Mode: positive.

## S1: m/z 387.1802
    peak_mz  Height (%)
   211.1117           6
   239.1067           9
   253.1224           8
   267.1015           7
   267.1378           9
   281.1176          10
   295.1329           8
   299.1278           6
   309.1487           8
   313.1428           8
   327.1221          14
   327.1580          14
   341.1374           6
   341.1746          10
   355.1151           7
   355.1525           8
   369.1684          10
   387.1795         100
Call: Ion formula C22H27O6+; adduct and structure open. (p = 0.97). RT 9.6 min.
Annotated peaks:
m/z 387.1795 precursor
m/z 309.1487 C20H21O3+ (C2H6O3 lost)
m/z 299.1278 C18H19O4+ (C4H8O2 lost)
m/z 295.1329 C19H19O3+ (C3H8O3 lost)
m/z 281.1176 C18H17O3+ (C4H10O3 lost)
m/z 267.1378 C18H19O2+ (C4H8O4 lost)
m/z 267.1015 C17H15O3+ (C5H12O3 lost)
m/z 253.1224 C17H17O2+ (C5H10O4 lost)
m/z 239.1067 C16H15O2+ (C6H12O4 lost)
m/z 211.1117 C15H15O+ (C7H12O5 lost)

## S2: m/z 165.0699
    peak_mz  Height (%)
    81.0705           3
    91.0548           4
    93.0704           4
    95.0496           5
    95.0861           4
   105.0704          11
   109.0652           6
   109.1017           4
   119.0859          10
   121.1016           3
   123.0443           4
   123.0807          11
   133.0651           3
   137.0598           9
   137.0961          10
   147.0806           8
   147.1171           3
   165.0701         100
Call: Low-mass fragments fit 91.0548 C7H7+. RT 9.6 min.

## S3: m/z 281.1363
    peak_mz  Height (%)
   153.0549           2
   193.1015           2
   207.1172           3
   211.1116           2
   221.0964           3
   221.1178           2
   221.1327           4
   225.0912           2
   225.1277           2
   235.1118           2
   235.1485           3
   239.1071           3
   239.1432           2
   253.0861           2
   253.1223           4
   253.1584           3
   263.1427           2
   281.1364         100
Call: Unknown. RT 9.6 min.

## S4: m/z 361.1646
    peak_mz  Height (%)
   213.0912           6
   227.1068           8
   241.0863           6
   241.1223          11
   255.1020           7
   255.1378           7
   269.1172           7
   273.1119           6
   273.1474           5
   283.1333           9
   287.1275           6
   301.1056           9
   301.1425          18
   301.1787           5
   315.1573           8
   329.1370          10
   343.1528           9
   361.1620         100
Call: Not annotated. RT 9.6 min.

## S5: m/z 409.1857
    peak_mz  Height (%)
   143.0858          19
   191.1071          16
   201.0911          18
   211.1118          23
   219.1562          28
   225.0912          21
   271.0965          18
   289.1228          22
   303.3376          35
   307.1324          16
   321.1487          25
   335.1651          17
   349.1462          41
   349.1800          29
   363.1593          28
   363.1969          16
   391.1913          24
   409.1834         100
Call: Tentative composition C21H29O8+. This ion alone may not settle the call. RT 9.6 min.

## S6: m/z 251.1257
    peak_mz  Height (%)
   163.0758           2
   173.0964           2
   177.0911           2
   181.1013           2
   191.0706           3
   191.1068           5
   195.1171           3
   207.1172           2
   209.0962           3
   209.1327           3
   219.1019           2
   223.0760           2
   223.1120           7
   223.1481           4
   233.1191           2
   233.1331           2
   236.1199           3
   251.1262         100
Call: Likely formula C12H20O4 ([M+Na]+, ion C12H20NaO4+). RT 9.7 min.

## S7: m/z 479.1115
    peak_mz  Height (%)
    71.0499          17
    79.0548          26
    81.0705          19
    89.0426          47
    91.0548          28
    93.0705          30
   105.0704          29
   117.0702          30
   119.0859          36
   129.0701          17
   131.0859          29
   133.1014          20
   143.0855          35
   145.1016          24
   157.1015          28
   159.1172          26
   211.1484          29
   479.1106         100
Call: Low-mass fragments fit 159.1172 C12H15+, 157.1015 C12H13+, 145.1016 C11H13+, 143.0855 C11H11+, 133.1014 C10H13+, 131.0859 C10H11+, 129.0701 C10H9+, 119.0859 C9H11+, 117.0702 C9H9+, 105.0704 C8H9+, 93.0705 C7H9+, 91.0548 C7H7+, 81.0705 C6H9+, 79.0548 C6H7+. Tentative formulas, best first: C21H23N2O9S+, score 0.33. RT 9.7 min.

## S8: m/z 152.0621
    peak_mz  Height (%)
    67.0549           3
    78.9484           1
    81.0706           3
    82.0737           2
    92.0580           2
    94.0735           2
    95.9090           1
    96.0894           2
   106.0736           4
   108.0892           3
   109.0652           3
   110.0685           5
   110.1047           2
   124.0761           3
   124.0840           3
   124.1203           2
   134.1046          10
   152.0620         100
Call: No annotation. RT 9.7 min.

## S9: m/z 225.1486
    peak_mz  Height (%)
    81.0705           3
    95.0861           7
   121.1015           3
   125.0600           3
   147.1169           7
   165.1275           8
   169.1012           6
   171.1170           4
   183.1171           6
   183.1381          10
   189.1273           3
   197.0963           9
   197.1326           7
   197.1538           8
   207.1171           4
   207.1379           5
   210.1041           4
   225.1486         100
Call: Likely formula C13H20O3 ([M+H]+, ion C13H21O3+). (p = 0.86). RT 9.7 min.
Annotated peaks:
m/z 225.1486 precursor
m/z 207.1379 C13H19O2+ (H2O lost)
m/z 197.1538 C12H21O2+ (CO lost)
m/z 189.1273 C13H17O+ (2 H2O lost)
m/z 183.1381 C11H19O2+ (C2H2O lost)
m/z 171.1170 C13H15+ (3 H2O lost)
m/z 165.1275 C11H17O+ (C2H4O2 lost)
m/z 147.1169 C11H15+ (C2H6O3 lost)
m/z 125.0600 C7H9O2+ (C6H12O lost)
m/z 121.1015 C9H13+ (C4H8O3 lost)
m/z 95.0861 C7H11+ (C6H10O3 lost)
m/z 81.0705 C6H9+ (C7H12O3 lost)

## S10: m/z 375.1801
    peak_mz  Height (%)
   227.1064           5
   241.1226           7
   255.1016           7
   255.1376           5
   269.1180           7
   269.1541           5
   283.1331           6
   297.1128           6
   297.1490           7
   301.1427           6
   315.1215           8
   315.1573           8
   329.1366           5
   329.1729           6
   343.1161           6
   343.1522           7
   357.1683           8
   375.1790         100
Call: Likely formula C21H26O6 ([M+H]+, ion C21H27O6+). (p = 0.72). RT 9.7 min.
Annotated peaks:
m/z 375.1790 precursor
m/z 297.1490 C19H21O3+ (C2H6O3 lost)
m/z 297.1128 C18H17O4+ (C3H10O2 lost)
m/z 283.1331 C18H19O3+ (C3H8O3 lost)
m/z 269.1541 C18H21O2+ (C3H6O4 lost)
m/z 269.1180 C17H17O3+ (C4H10O3 lost)
m/z 255.1016 C16H15O3+ (C5H12O3 lost)
m/z 241.1226 C16H17O2+ (C5H10O4 lost)
m/z 227.1064 C15H15O2+ (C6H12O4 lost)

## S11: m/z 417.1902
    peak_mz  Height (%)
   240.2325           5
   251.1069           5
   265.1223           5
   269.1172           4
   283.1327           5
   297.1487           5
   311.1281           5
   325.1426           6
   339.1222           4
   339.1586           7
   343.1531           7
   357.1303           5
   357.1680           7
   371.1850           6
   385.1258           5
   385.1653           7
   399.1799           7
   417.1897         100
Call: Likely formula C23H28O7 ([M+H]+, ion C23H29O7+). (p = 0.81). RT 9.8 min.
Annotated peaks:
m/z 417.1897 precursor
m/z 385.1653 C22H25O6+ (CH4O lost)
m/z 311.1281 C19H19O4+ (C4H10O3 lost)
m/z 297.1487 C19H21O3+ (C4H8O4 lost)
m/z 283.1327 C18H19O3+ (C5H10O4 lost)
m/z 269.1172 C17H17O3+ (C6H12O4 lost)
m/z 265.1223 C18H17O2+ (C5H12O5 lost)
m/z 251.1069 C17H15O2+ (C6H14O5 lost)

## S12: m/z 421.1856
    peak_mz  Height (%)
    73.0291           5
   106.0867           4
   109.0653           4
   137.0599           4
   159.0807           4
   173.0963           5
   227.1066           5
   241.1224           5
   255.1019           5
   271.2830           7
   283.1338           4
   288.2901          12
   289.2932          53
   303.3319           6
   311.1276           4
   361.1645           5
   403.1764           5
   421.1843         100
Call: Low-mass fragments fit 109.0653 C7H9O+, 106.0867 C4H12NO2+. RT 9.8 min.

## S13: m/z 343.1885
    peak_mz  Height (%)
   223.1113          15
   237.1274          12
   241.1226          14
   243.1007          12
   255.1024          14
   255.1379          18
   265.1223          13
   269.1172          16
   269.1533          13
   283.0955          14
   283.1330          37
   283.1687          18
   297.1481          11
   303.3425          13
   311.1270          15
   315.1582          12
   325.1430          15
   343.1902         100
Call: Reads as calcium adduct ion (CaC13H32N2O4Na+). (p = 0.64). RT 9.8 min.

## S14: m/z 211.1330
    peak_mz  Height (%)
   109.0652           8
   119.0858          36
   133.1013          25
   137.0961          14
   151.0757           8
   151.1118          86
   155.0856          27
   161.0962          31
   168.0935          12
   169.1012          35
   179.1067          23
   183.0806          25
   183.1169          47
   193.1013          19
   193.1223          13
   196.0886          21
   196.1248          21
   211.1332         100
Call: Likely formula C12H18O3 ([M+H]+, ion C12H19O3+). A better scan would help confirm this. (p = 0.73). RT 9.8 min.
Annotated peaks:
m/z 211.1332 precursor
m/z 193.1223 C12H17O2+ (H2O lost)
m/z 179.1067 C11H15O2+ (CH4O lost)
m/z 161.0962 C11H13O+ (CH6O2 lost)
m/z 151.1118 C10H15O+ (C2H4O2 lost)
m/z 151.0757 C9H11O2+ (C3H8O lost)
m/z 137.0961 C9H13O+ (C3H6O2 lost)
m/z 133.1013 C10H13+ (C2H6O3 lost)
m/z 119.0858 C9H11+ (C3H8O3 lost)
m/z 109.0652 C7H9O+ (C5H10O2 lost)

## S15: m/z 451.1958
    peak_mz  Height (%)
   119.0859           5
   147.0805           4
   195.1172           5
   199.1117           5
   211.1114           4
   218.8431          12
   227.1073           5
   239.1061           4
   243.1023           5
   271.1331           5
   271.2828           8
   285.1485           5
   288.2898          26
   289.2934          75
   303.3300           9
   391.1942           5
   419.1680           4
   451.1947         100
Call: Low-mass fragments fit 147.0805 C10H11O+, 119.0859 C9H11+. RT 9.8 min.

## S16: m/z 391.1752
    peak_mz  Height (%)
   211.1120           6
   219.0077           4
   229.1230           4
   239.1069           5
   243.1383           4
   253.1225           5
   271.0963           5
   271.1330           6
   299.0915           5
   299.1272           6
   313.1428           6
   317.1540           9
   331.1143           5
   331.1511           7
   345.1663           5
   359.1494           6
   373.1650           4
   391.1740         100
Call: Likely formula C21H26O7 ([M+H]+, ion C21H27O7+). (p = 0.84). RT 9.8 min.
Annotated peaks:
m/z 391.1740 precursor
m/z 373.1650 C21H25O6+ (H2O lost)
m/z 359.1494 C20H23O6+ (CH4O lost)
m/z 271.1330 C17H19O3+ (C4H8O4 lost)
m/z 271.0963 C16H15O4+ (C5H12O3 lost)
m/z 253.1225 C17H17O2+ (C4H10O5 lost)
m/z 243.1383 C16H19O2+ (C5H8O5 lost)
m/z 239.1069 C16H15O2+ (C5H12O5 lost)
m/z 229.1230 C15H17O2+ (C6H10O5 lost)
m/z 211.1120 C15H15O+ (C6H12O6 lost)

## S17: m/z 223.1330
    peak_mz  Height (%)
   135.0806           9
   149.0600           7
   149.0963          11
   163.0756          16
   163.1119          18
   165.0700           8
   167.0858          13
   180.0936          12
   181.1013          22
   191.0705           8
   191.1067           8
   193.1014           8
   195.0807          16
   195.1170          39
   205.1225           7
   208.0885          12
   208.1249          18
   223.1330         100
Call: Likely formula C13H18O3 ([M+H]+, ion C13H19O3+). RT 9.9 min.

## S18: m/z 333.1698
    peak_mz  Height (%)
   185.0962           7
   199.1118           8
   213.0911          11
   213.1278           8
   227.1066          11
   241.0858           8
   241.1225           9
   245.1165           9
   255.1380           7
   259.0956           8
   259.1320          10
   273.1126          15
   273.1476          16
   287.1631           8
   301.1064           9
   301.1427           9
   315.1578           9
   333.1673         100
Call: No annotation. RT 9.9 min.

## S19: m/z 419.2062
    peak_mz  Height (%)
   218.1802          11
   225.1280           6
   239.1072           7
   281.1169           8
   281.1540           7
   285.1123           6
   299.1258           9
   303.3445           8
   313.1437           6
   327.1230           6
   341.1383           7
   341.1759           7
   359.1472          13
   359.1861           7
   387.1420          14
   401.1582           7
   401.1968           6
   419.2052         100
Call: Tentative composition C23H31O7+. (p = 0.87). RT 9.9 min.
Annotated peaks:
m/z 419.2052 precursor
m/z 401.1968 C23H29O6+ (H2O lost)
m/z 359.1861 C21H27O5+ (C2H4O2 lost)
m/z 341.1759 C21H25O4+ (C2H6O3 lost)
m/z 341.1383 C20H21O5+ (C3H10O2 lost)
m/z 313.1437 C19H21O4+ (C4H10O3 lost)
m/z 285.1123 C17H17O4+ (C6H14O3 lost)
m/z 281.1540 C19H21O2+ (C4H10O5 lost)
m/z 239.1072 C16H15O2+ (C7H16O5 lost)
m/z 225.1280 C16H17O+ (C7H14O6 lost)

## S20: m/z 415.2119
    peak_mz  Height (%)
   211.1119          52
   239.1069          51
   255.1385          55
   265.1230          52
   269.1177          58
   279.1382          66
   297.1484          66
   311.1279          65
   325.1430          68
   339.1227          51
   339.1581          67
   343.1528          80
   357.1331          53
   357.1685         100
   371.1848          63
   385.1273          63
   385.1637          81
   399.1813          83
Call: Likely formula C24H30O6 ([M+H]+, ion C24H31O6+). (p = 0.79). RT 9.9 min.
Annotated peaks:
m/z 399.1813 C23H27O6+ (CH4 lost)
m/z 311.1279 C19H19O4+ (C5H12O2 lost)
m/z 279.1382 C19H19O2+ (C5H12O4 lost)
m/z 269.1177 C17H17O3+ (C7H14O3 lost)
m/z 265.1230 C18H17O2+ (C6H14O4 lost)
m/z 255.1385 C17H19O2+ (C7H12O4 lost)
m/z 239.1069 C16H15O2+ (C8H16O4 lost)
m/z 211.1119 C15H15O+
Structure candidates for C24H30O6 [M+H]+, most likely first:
CC1(C)OC2CC3C4CCC5=CC(=O)C=CC5(C)C45OC5CC3(C)C2(C(=O)CO)O1, p=0.38
other, p=0.62

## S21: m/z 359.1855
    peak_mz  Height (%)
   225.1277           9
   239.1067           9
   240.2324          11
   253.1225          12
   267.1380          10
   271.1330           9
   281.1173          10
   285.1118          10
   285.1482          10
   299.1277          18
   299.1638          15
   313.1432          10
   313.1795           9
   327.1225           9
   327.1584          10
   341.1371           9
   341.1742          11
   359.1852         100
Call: Likely formula C21H26O5 ([M+H]+, ion C21H27O5+). (p = 0.71). RT 9.9 min.
Annotated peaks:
m/z 359.1852 precursor
m/z 299.1277 C18H19O4+ (C3H8O lost)
m/z 281.1173 C18H17O3+ (C3H10O2 lost)
m/z 271.1330 C17H19O3+ (C4H8O2 lost)
m/z 267.1380 C18H19O2+ (C3H8O3 lost)
m/z 253.1225 C17H17O2+ (C4H10O3 lost)
m/z 239.1067 C16H15O2+ (C5H12O3 lost)
m/z 225.1277 C16H17O+ (C5H10O4 lost)

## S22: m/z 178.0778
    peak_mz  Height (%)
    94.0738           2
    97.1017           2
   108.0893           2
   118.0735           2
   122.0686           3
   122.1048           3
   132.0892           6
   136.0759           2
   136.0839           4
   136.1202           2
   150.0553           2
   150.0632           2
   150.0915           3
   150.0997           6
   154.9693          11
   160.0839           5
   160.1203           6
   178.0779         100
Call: Unassigned. RT 9.9 min.

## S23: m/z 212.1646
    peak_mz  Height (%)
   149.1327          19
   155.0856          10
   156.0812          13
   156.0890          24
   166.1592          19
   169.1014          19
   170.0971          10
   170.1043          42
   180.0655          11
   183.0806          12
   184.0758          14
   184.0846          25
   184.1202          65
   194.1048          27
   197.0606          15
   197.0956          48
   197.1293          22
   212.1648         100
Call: Tentative composition C12H22NO2+. RT 9.9 min.

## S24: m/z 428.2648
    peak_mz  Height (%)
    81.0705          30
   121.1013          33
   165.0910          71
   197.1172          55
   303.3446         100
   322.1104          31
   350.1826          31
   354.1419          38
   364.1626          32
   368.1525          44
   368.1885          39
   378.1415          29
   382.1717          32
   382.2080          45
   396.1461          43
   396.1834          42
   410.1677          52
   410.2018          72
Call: Tentative composition C22H38NO7+. A better scan would help confirm this. RT 10.0 min.

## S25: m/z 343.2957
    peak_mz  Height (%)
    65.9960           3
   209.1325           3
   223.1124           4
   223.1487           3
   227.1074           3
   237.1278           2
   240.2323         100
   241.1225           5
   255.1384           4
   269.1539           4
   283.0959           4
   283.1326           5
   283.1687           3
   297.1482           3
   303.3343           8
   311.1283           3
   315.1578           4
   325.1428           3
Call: Tentative composition C19H39N2O3+. A better scan would help confirm this. (p = 0.83). RT 10.0 min.
Annotated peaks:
m/z 240.2323 C15H30NO+ (C4H9NO2 lost)

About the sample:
Listed for the study as a whole: Synechococcus, environmental samples
MS platform: Orbitrap QExactive HF
Preparation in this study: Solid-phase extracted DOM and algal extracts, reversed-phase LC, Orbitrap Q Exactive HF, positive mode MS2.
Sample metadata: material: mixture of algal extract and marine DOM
Title: DOM Interlab-LCMS 2021 - lab15
Tags: DOM, Interlab Study
MassIVE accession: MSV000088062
